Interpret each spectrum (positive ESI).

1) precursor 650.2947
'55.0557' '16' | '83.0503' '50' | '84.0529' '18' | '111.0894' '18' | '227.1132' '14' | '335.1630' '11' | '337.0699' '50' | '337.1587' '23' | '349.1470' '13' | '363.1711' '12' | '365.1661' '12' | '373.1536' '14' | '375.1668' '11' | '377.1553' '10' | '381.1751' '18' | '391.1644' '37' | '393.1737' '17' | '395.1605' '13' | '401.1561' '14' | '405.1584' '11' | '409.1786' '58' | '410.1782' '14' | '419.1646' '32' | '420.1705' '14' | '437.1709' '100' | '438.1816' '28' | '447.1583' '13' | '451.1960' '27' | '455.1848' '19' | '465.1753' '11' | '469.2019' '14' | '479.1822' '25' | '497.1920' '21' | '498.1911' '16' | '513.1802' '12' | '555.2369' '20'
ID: Likely formula C36H40O10 ([M+NH4]+, ion C36H44NO10+). A better scan would help confirm this. (p = 0.88). It comes off at 23.2 min.
Peak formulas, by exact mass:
  555.2369 C34H35O7+
  465.1753 C23H29O10+
  455.1848 C29H27O5+
  451.1960 C23H31O9+
  438.1816 C29H26O4+•
  410.1782 C20H28NO8+
  409.1786 C28H25O3+
  405.1584 C17H27NO10+•
  401.1561 C22H25O7+
  395.1605 C27H23O3+
  393.1737 C17H29O10+
  381.1751 C16H29O10+
  377.1553 C20H25O7+
  375.1668 C20H25NO6+•
  363.1711 C27H23O+
  349.1470 C15H25O9+
  337.1587 C25H21O+
  337.0699 C19H13O6+
  335.1630 C22H23O3+

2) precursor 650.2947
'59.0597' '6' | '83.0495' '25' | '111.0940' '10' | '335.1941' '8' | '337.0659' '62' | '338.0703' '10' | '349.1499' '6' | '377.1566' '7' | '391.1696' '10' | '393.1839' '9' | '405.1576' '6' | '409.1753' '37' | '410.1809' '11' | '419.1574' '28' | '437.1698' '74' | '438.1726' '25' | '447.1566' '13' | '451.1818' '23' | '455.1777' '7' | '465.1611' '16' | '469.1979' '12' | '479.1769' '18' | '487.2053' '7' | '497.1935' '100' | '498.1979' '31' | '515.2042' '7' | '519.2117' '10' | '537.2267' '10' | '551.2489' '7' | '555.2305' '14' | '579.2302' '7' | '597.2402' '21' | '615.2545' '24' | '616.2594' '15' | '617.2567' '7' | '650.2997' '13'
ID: The ion is C36H44NO10+. It comes off at 23.2 min.

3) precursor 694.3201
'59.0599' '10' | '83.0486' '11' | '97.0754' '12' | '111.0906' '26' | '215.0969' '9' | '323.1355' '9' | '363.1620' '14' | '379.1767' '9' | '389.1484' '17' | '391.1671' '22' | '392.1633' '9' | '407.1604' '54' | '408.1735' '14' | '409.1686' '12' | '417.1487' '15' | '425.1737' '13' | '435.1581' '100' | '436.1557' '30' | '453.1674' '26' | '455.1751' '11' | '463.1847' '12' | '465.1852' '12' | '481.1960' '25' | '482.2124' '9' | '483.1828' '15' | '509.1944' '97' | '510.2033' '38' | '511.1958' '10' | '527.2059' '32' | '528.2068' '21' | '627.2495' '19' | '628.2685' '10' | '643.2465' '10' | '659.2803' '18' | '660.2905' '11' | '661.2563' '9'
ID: Losses from the precursor: H2O + NH3 to 659.2803. By mass alone: 97.0754 C5H9N2+, 59.0599 C2H7N2+. It comes off at 23.2 min.

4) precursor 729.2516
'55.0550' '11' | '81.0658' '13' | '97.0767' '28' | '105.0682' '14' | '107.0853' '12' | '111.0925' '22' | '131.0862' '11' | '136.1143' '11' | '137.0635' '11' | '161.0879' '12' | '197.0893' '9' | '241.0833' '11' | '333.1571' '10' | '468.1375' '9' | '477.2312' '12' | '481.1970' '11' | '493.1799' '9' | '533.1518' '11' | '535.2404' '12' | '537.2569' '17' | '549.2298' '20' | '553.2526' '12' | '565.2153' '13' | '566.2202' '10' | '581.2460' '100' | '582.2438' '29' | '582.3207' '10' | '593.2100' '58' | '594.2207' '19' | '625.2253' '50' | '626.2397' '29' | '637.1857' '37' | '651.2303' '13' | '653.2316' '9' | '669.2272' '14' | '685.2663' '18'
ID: Losses from the precursor: C2H4O2 to 669.2272. By mass alone: 107.0853 C8H11+, 97.0767 C5H9N2+, 55.0550 C4H7+. It comes off at 23.2 min.

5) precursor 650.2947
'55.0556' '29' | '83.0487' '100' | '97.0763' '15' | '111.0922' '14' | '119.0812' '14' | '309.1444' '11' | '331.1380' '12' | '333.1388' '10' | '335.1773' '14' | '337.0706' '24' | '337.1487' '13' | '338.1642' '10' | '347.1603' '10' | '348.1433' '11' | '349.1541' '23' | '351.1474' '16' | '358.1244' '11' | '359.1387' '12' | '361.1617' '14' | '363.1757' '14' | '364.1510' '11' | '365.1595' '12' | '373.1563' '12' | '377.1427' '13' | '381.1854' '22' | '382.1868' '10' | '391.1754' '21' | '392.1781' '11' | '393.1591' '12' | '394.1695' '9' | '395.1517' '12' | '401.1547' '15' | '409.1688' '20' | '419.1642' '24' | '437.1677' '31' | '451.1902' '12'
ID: The ion is C36H44NO10+. A better scan would help confirm this. (p = 0.93). It comes off at 23.2 min.
Peak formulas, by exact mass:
  437.1677 C21H27NO9+•
  409.1688 C20H27NO8+•
  401.1547 C22H25O7+
  395.1517 C26H21NO3+•
  394.1695 C16H28NO10+
  393.1591 C16H27NO10+•
  381.1854 C27H25O2+
  377.1427 C16H25O10+
  365.1595 C19H25O7+
  364.1510 C22H22NO4+
  363.1757 C20H27O6+
  361.1617 C20H25O6+
  351.1474 C21H21NO4+•
  348.1433 C18H22NO6+
  347.1603 C23H23O3+
  337.1487 C14H25O9+
  337.0706 C19H13O6+
  335.1773 C26H23+
  331.1380 C15H23O8+
  83.0487 C5H7O+

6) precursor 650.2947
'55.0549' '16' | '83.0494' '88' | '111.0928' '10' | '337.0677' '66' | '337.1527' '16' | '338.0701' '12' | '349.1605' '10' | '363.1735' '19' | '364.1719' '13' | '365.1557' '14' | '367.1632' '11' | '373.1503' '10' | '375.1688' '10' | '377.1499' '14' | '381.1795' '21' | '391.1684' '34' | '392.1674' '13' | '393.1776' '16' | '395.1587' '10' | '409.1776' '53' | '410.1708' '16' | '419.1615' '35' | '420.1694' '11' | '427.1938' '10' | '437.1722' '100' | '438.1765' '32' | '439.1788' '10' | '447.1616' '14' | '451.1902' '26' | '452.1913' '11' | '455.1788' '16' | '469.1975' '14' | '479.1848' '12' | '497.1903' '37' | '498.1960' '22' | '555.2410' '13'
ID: Likely formula C36H40O10 ([M+NH4]+, ion C36H44NO10+). A better scan would help confirm this. (p = 0.88). It comes off at 23.1 min.
Peak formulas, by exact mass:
  555.2410 C30H37NO9+•
  469.1975 C30H29O5+
  455.1788 C21H29NO10+•
  447.1616 C23H27O9+
  427.1938 C21H31O9+
  409.1776 C28H25O3+
  395.1587 C19H25NO8+•
  393.1776 C20H27NO7+•
  392.1674 C20H26NO7+
  375.1688 C20H25NO6+•
  367.1632 C18H25NO7+•
  365.1557 C19H25O7+
  364.1719 C19H26NO6+
  363.1735 C27H23O+
  349.1605 C19H25O6+
  337.1527 C17H23NO6+•
  337.0677 C19H13O6+
  83.0494 C5H7O+
  55.0549 C4H7+

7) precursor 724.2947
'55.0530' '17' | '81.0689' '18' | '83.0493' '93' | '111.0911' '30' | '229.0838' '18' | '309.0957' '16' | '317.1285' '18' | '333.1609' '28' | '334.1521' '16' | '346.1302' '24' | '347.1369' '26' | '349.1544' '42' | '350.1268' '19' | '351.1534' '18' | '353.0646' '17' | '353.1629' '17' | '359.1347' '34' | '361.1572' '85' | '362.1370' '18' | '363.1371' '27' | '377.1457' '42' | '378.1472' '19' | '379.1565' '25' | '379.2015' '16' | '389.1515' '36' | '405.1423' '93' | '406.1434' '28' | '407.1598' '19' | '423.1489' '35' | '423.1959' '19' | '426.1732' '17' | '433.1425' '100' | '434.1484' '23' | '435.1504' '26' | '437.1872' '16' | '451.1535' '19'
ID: By mass alone: 111.0911 C6H11N2+, 55.0530 C4H7+. It comes off at 23.3 min.

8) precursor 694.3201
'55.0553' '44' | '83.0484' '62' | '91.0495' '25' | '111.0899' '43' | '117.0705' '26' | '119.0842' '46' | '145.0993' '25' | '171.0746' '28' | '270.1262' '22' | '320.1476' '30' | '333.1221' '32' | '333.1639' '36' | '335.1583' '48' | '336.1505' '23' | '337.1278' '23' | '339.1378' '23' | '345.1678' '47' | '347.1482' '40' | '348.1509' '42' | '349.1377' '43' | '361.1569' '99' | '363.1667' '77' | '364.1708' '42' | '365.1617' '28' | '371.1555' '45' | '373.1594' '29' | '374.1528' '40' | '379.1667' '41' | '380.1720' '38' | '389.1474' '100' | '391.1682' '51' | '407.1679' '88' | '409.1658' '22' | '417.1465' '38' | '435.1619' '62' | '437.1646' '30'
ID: By mass alone: 117.0705 C9H9+. It comes off at 23.2 min.

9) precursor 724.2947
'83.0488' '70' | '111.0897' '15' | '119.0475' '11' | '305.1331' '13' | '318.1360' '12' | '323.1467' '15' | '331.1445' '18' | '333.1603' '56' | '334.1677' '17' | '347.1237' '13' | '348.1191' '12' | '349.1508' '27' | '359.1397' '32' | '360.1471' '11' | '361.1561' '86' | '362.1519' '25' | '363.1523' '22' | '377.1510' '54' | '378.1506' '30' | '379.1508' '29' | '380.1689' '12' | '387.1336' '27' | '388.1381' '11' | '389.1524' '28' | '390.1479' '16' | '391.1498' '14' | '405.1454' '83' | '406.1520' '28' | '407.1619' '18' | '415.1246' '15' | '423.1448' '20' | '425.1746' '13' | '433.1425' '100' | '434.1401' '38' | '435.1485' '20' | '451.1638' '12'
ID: Tentative formulas, best first: C31H50NO18+ 0.22. It comes off at 23.3 min.

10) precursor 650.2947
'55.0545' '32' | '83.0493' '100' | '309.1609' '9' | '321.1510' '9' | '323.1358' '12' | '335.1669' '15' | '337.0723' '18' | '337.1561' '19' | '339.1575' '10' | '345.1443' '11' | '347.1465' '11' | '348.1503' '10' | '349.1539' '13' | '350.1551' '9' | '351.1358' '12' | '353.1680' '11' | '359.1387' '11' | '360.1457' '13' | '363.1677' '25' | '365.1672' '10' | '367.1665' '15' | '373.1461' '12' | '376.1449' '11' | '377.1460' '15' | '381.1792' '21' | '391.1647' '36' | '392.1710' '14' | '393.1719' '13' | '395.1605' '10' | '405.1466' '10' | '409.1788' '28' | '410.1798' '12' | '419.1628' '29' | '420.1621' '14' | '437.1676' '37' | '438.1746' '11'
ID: The ion is C36H44NO10+. A better scan would help confirm this. (p = 0.93). It comes off at 23.2 min.
Peak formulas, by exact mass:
  438.1746 C21H28NO9+
  437.1676 C21H27NO9+•
  420.1621 C21H26NO8+
  409.1788 C28H25O3+
  395.1605 C27H23O3+
  393.1719 C17H29O10+
  381.1792 C19H27NO7+•
  377.1460 C19H23NO7+•
  373.1461 C17H25O9+
  367.1665 C26H23O2+
  363.1677 C19H25NO6+•
  351.1358 C25H19O2+
  347.1465 C19H23O6+
  345.1443 C23H21O3+
  339.1575 C21H23O4+
  337.1561 C25H21O+
  335.1669 C15H27O8+
  323.1358 C16H21NO6+•
  321.1510 C14H25O8+
  309.1609 C24H21+
  83.0493 C5H7O+
  55.0545 C4H7+

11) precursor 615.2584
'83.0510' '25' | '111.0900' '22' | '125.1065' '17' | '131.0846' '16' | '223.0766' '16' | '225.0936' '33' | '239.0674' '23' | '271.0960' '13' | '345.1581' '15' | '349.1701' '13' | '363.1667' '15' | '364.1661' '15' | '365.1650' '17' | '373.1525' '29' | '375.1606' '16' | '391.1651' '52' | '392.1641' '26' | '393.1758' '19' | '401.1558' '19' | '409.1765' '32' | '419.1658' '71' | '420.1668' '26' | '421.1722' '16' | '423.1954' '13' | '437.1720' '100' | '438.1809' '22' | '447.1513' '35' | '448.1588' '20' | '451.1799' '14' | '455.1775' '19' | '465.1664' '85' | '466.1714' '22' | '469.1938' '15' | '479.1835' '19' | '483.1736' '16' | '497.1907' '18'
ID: Likely formula C36H38O9 ([M+H]+, ion C36H39O9+). Class: Prenol lipids. (p = 0.82). It comes off at 23.3 min.
Peak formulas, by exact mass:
  497.1907 C31H29O6+
  479.1835 C31H27O5+
  465.1664 C30H25O5+
  438.1809 C29H26O4+•
  437.1720 C29H25O4+
  423.1954 C29H27O3+
  419.1658 C22H27O8+
  409.1765 C28H25O3+
  401.1558 C22H25O7+
  391.1651 C28H23O2+
  375.1606 C17H27O9+
  364.1661 C23H24O4+•
  271.0960 C16H15O4+
  239.0674 C15H11O3+
  131.0846 C10H11+

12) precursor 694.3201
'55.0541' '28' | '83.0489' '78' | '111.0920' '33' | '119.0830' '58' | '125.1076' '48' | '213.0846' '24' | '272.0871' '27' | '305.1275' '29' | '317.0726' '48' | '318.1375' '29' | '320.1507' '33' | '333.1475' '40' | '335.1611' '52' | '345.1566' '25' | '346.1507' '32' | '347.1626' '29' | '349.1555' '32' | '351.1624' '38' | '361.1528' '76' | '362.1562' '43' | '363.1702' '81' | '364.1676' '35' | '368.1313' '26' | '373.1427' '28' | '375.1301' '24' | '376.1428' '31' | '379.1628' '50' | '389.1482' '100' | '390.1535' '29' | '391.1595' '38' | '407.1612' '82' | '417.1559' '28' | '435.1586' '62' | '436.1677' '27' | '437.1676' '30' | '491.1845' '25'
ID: By mass alone: 125.1076 C7H13N2+, 111.0920 C6H11N2+, 55.0541 C4H7+. It comes off at 23.2 min.

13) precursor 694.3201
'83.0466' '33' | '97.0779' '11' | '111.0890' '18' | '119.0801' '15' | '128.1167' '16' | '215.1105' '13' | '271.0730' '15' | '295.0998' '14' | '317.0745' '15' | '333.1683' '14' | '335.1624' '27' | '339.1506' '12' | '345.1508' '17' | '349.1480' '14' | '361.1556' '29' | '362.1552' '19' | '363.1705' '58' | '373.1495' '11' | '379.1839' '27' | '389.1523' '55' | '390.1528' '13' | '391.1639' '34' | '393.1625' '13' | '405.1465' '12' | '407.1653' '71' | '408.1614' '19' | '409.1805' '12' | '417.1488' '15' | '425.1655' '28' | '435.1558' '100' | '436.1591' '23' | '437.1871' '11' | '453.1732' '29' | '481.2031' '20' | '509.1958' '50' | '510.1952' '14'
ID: By mass alone: 128.1167 C6H14N3+, 119.0801 C4H11N2O2+. It comes off at 23.2 min.

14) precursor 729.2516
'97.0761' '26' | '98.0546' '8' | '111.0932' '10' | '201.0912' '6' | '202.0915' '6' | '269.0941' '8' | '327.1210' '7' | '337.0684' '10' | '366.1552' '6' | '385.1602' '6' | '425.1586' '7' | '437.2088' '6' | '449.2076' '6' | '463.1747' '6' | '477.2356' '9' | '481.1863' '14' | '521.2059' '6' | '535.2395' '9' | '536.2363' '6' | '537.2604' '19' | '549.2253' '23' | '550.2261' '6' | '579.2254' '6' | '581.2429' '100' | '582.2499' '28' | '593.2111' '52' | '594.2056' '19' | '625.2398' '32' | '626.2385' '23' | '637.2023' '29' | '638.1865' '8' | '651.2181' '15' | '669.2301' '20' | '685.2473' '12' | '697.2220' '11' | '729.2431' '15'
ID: Losses from the precursor: CH4O to 697.2220, C2H4O2 to 669.2301. By mass alone: 97.0761 C5H9N2+. It comes off at 23.1 min.

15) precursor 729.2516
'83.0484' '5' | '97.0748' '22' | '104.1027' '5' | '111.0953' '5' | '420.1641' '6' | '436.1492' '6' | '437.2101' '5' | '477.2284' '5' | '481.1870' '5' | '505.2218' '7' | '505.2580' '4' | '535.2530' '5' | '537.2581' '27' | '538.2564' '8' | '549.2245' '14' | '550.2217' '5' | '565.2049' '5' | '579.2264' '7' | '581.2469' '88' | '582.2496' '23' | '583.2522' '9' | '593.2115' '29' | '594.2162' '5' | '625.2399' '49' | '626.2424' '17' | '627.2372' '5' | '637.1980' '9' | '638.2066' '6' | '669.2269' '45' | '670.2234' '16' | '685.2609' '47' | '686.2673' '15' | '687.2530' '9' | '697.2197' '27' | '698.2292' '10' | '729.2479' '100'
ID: Losses from the precursor: CO2 to 685.2609, C2H4O2 to 669.2269. It comes off at 23.2 min.

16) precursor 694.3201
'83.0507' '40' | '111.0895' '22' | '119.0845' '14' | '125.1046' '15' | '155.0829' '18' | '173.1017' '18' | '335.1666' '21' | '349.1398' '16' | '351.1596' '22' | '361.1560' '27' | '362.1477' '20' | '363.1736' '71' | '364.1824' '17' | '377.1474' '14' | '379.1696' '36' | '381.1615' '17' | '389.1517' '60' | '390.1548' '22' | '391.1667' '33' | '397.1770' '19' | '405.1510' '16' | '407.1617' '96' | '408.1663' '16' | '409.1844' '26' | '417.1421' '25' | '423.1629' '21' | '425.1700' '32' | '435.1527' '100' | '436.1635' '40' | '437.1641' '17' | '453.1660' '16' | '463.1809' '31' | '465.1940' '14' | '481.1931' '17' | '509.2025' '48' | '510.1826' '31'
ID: By mass alone: 173.1017 C6H13N4O2+, 119.0845 C9H11+. It comes off at 23.2 min.

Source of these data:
Organism: Sarcandra hainanensis
Mass spectrometer: 6520B Q-TOF LC/MS
Preparation in this study: Plant extract analysed by UPLC-MS/MS on an Agilent 6520B Q-TOF in positive mode, with separate acquisitions for precursor ranges 200-400, 400-600 and 600-1000.
Material: plant extract
Data set: UPLC-MS/MS data of Sarcandra hainanensis extract
MassIVE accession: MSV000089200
